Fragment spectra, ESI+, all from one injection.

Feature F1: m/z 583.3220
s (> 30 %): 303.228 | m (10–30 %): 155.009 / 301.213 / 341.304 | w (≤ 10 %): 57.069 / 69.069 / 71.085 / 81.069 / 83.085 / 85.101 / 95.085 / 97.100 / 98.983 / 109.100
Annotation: Ion formula probably C27H52O11P+. A better scan would help confirm this. Much of the strong signal is not assigned to this ion. RT = 894 s

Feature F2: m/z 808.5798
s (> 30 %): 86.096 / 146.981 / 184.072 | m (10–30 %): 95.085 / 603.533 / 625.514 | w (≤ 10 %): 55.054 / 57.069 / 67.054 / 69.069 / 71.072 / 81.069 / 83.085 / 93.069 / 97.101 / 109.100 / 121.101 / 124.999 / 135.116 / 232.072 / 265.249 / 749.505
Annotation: Ion formula probably C44H84NNaO8P+. Class: Glycerophospholipids. Confidence 0.77. RT = 895 s.
Assigned peaks: 603.533 C42H69NO+•; 146.981 C2H5NaO4P+; 135.116 C10H15+; 109.100 C8H13+; 97.101 C7H13+; 95.085 C7H11+; 86.096 C5H12N+; 83.085 C6H11+; 81.069 C6H9+; 69.069 C5H9+; 67.054 C5H7+; 55.054 C4H7+

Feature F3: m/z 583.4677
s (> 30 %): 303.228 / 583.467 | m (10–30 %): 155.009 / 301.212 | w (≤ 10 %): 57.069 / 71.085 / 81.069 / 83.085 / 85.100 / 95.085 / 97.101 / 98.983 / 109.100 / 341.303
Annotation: Ion formula probably C36H64NaO4+. Confidence 0.76. RT = 895 s.
Assigned peaks: 583.467 C36H64NaO4+ precursor; 341.303 C21H41O3+; 303.228 C18H32NaO2+; 301.212 C18H30NaO2+; 57.069 C4H9+

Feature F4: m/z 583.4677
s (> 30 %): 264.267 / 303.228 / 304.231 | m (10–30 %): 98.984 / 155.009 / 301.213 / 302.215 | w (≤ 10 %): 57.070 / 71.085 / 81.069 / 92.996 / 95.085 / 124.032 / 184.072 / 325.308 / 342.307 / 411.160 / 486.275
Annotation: Ion formula probably C36H64NaO4+. A better scan would help confirm this. Much of the strong signal is not assigned to this ion. RT = 895 s

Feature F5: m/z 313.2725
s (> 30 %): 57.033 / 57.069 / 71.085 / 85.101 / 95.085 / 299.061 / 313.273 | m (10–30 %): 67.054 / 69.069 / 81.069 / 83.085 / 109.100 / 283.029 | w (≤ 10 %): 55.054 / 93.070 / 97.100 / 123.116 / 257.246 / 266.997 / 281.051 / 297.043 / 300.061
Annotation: Tentatively the lipid MG 16:0 (C19H38O4, [M+H-H2O]+). Confidence 0.63. RT = 898 s.
Assigned peaks: 313.273 C19H37O3+ precursor; 123.116 C9H15+ (loss of C10H22O3); 109.100 C8H13+; 97.100 C7H13+; 95.085 C7H11+; 85.101 C6H13+; 83.085 C6H11+; 81.069 C6H9+; 71.085 C5H11+; 69.069 C5H9+; 67.054 C5H7+; 57.069 C4H9+; 57.033 C3H5O+; 55.054 C4H7+

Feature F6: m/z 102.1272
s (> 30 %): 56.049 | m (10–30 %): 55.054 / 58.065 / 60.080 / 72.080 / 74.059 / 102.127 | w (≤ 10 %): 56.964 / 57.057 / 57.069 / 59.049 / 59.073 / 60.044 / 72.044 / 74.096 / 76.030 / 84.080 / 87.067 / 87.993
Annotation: Likely formula C6H15N ([M+H]+, ion C6H16N+). RT = 899 s

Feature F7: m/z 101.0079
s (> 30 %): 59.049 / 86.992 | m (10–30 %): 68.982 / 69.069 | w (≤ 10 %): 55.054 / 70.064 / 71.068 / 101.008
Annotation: Reads as magnesium adduct ion (MgC2H5O3+). A better scan would help confirm this. Confidence 0.95. RT = 899 s

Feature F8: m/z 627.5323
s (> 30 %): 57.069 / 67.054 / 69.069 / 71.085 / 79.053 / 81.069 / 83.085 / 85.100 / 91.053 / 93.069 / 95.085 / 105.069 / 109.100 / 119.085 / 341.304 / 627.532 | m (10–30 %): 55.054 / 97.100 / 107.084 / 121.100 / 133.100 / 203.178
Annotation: Ion formula probably C41H71O4+. Confidence 0.51. RT = 900 s.
Assigned peaks: 627.532 C41H71O4+ precursor; 341.304 C21H41O3+; 203.178 C15H23+; 133.100 C10H13+; 121.100 C9H13+; 119.085 C9H11+; 109.100 C8H13+; 107.084 C8H11+; 105.069 C8H9+; 97.100 C7H13+; 95.085 C7H11+; 93.069 C7H9+; 91.053 C7H7+; 85.100 C6H13+; 83.085 C6H11+; 81.069 C6H9+; 79.053 C6H7+; 71.085 C5H11+; 69.069 C5H9+; 67.054 C5H7+; 57.069 C4H9+; 55.054 C4H7+

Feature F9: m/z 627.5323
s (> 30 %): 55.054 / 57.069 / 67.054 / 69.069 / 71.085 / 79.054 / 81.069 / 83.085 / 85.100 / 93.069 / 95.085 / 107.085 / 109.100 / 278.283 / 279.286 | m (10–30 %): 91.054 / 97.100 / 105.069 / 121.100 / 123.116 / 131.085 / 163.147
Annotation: Likely formula C41H72O5 ([M+H-H2O]+, ion C41H71O4+). A better scan would help confirm this. Confidence 0.80. RT = 900 s.
Assigned peaks: 163.147 C12H19+; 131.085 C10H11+; 123.116 C9H15+; 121.100 C9H13+; 109.100 C8H13+; 107.085 C8H11+; 105.069 C8H9+; 97.100 C7H13+; 95.085 C7H11+; 93.069 C7H9+; 91.054 C7H7+; 85.100 C6H13+; 83.085 C6H11+; 81.069 C6H9+; 79.054 C6H7+; 71.085 C5H11+; 69.069 C5H9+; 67.054 C5H7+; 57.069 C4H9+; 55.054 C4H7+

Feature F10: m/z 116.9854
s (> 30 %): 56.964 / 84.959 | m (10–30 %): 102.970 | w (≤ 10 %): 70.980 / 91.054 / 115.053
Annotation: Reads as inorganic or metal-containing ion. Confidence 0.80. RT = 901 s

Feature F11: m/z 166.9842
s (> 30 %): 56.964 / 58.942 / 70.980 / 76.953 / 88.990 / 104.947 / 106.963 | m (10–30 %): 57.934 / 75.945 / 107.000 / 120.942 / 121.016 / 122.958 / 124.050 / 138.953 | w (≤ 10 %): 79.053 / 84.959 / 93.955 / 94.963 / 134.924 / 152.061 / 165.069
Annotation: Reads as inorganic or metal-containing ion. Confidence 0.80. RT = 901 s

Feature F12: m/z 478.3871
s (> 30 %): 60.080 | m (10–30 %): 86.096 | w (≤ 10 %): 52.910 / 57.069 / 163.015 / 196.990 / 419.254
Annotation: Ion formula probably C29H52NO4+. A better scan would help confirm this. Confidence 0.77. RT = 902 s.
Assigned peaks: 86.096 C5H12N+; 60.080 C3H10N+

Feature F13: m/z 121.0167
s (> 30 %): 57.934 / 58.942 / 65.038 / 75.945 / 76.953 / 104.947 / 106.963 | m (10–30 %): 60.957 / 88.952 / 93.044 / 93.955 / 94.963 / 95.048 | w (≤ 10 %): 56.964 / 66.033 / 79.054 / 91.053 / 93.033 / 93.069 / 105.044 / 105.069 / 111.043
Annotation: Reads as inorganic or metal-containing ion. Confidence 0.80. RT = 902 s

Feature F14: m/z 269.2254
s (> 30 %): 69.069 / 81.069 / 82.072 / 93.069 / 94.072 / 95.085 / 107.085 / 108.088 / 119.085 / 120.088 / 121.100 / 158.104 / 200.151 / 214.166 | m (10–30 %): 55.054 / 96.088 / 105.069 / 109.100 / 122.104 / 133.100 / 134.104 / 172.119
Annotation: Ion formula probably C20H29+. Confidence 0.59. RT = 903 s.
Assigned peaks: 133.100 C10H13+ (loss of C10H16); 121.100 C9H13+ (loss of C11H16); 119.085 C9H11+ (loss of C11H18); 109.100 C8H13+ (loss of C12H16); 107.085 C8H11+ (loss of C12H18); 105.069 C8H9+ (loss of C12H20); 95.085 C7H11+ (loss of C13H18); 93.069 C7H9+ (loss of C13H20); 81.069 C6H9+ (loss of C14H20); 69.069 C5H9+; 55.054 C4H7+

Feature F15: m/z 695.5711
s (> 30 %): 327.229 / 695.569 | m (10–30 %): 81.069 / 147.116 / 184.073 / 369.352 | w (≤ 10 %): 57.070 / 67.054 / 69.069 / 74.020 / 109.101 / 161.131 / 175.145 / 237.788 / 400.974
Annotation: Likely the lipid CE 20:4 (C47H76O2, [M+Na]+). Confidence 0.76. RT = 903 s.
Assigned peaks: 695.569 C47H76NaO2+ precursor; 327.229 C22H31O2+; 161.131 C12H17+; 147.116 C11H15+; 109.101 C8H13+; 81.069 C6H9+; 69.069 C5H9+; 67.054 C5H7+; 57.070 C4H9+

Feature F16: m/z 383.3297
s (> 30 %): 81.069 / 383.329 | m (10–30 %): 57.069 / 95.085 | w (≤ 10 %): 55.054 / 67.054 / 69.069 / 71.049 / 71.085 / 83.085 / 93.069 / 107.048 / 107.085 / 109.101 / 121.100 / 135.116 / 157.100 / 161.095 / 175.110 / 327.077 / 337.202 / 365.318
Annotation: Tentatively 3,5-cholestadien-7-one, CC(C)CCCC(C)C1CCC2C3C(=O)C=C4C=CCCC4(C)C3CCC12C or a related isomer (C27H42O, [M+H]+). Confidence 0.51. RT = 903 s.
Possible structures for C27H42O [M+H]+ (probability): 3,5-cholestadien-7-one, CC(C)CCCC(C)C1CCC2C3C(=O)C=C4C=CCCC4(C)C3CCC12C: 0.41; CC(C)CCCC(C)C1CCC2C3=CC=C4CC(=O)CCC4(C)C3CCC21C: 0.20; CC(C)CCCC(C)C1CCC2C3=CC(=O)C4CC=CCC4(C)C3CCC21C: 0.06; other: 0.33
Assigned peaks: 383.329 C27H43O+ precursor; 365.318 C27H41+ (loss of H2O); 175.110 C12H15O+; 161.095 C11H13O+; 157.100 C12H13+; 135.116 C10H15+; 121.100 C9H13+; 109.101 C8H13+; 107.085 C8H11+; 107.048 C7H7O+; 95.085 C7H11+; 93.069 C7H9+; 83.085 C6H11+; 81.069 C6H9+; 71.085 C5H11+; 71.049 C4H7O+; 69.069 C5H9+; 67.054 C5H7+; 57.069 C4H9+; 55.054 C4H7+

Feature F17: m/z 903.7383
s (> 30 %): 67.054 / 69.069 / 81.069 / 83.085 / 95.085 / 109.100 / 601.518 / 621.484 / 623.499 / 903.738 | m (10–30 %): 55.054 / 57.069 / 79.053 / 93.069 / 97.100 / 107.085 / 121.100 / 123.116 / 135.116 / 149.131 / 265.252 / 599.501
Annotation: Likely formula C57H100O6 ([M+Na]+, ion C57H100NaO6+). Class: Glycerolipids. Confidence 0.90. RT = 904 s.
Assigned peaks: 903.738 C57H100NaO6+ precursor; 623.499 C41H67O4+; 621.484 C41H65O4+; 599.501 C39H67O4+; 149.131 C11H17+; 135.116 C10H15+; 123.116 C9H15+; 121.100 C9H13+; 109.100 C8H13+; 107.085 C8H11+; 97.100 C7H13+; 95.085 C7H11+; 93.069 C7H9+; 83.085 C6H11+; 81.069 C6H9+; 79.053 C6H7+; 69.069 C5H9+; 67.054 C5H7+; 57.069 C4H9+; 55.054 C4H7+

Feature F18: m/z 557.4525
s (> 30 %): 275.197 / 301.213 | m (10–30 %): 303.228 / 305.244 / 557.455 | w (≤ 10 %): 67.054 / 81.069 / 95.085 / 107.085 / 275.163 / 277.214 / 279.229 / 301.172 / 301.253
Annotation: Likely formula C34H62O4 ([M+Na]+, ion C34H62NaO4+). A better scan would help confirm this. Confidence 0.85. RT = 904 s.
Possible structures for C34H62O4 [M+Na]+ (probability): FAHFA 18:2/16:0, CCCCCC=CCC=CCCCCCCCC(=O)OC(CCCCCCCC)CCCCCCC(=O)O: 0.09; 9-[(9Z,12Z)-octadeca-9,12-dienoyl]oxyhexadecanoic acid, CCCCCC=CCC=CCCCCCCCC(=O)OC(CCCCCCC)CCCCCCCC(=O)O: 0.06; 7-[(9Z,12Z)-octadeca-9,12-dienoyl]oxyhexadecanoic acid, CCCCCC=CCC=CCCCCCCCC(=O)OC(CCCCCCCCC)CCCCCC(=O)O: 0.06; 10-[(9Z,12Z)-octadeca-9,12-dienoyl]oxyhexadecanoic acid, CCCCCC=CCC=CCCCCCCCC(=O)OC(CCCCCC)CCCCCCCCC(=O)O: 0.05; other: 0.74
Assigned peaks: 557.455 C34H62NaO4+ precursor; 305.244 C20H33O2+; 303.228 C18H32NaO2+; 301.213 C18H30NaO2+; 279.229 C18H31O2+; 275.197 C16H28NaO2+; 81.069 C6H9+

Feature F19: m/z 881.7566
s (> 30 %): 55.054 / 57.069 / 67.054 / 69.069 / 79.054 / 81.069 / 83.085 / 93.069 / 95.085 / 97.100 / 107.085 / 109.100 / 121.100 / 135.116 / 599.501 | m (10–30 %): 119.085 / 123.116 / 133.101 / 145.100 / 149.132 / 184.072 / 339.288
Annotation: Likely formula C55H102O6 ([M+Na]+, ion C55H102NaO6+). Class: Glycerolipids. A better scan would help confirm this. Confidence 0.84. RT = 905 s.
Assigned peaks: 184.072 C9H12O4+•; 149.132 C11H17+; 145.100 C11H13+; 135.116 C10H15+; 133.101 C10H13+; 123.116 C9H15+; 121.100 C9H13+; 119.085 C9H11+; 109.100 C8H13+; 107.085 C8H11+; 97.100 C7H13+; 95.085 C7H11+; 93.069 C7H9+; 83.085 C6H11+; 81.069 C6H9+; 79.054 C6H7+; 69.069 C5H9+; 67.054 C5H7+; 57.069 C4H9+; 55.054 C4H7+

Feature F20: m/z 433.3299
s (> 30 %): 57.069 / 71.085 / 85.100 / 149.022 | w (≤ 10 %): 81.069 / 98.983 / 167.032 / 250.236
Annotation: Likely formula C27H44O4 ([M+H]+, ion C27H45O4+). Confidence 0.92. RT = 905 s.
Possible structures for C27H44O4 [M+H]+ (probability): CC(C)CCCCCCCOC(=O)c1ccccc1C(=O)OCCCCCCC(C)C: 0.14; 2-O-decyl 1-O-nonyl benzene-1,2-dicarboxylate, CCCCCCCCCCOC(=O)c1ccccc1C(=O)OCCCCCCCCC: 0.09; other: 0.77
Assigned peaks: 167.032 C8H7O4+; 149.022 C8H5O3+; 85.100 C6H13+; 81.069 C6H9+; 71.085 C5H11+; 57.069 C4H9+

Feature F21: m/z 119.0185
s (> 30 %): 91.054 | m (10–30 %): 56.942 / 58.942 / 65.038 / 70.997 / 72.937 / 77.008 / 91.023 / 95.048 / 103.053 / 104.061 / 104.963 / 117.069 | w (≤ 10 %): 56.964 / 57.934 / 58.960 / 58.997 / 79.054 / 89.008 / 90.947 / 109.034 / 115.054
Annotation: Reads as inorganic or metal-containing ion. A better scan would help confirm this. Confidence 0.78. RT = 905 s

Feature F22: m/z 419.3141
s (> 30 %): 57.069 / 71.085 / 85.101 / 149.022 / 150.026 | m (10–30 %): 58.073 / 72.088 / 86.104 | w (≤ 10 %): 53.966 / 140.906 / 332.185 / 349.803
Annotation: Candidate ion formulas, none certain: C26H43O4+ (56% of fragment height). If right, neutral C26H42O4, [M+H]+. Assuming C26H43O4+: main product ions: 149.022 C8H5O3+, 85.101 C6H13+, 71.085 C5H11+, 57.069 C4H9+. RT = 906 s

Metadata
Instrument: Orbitrap Fusion Lumos
Method: C18 HSS T3, positive mode
Run type: blank
Project: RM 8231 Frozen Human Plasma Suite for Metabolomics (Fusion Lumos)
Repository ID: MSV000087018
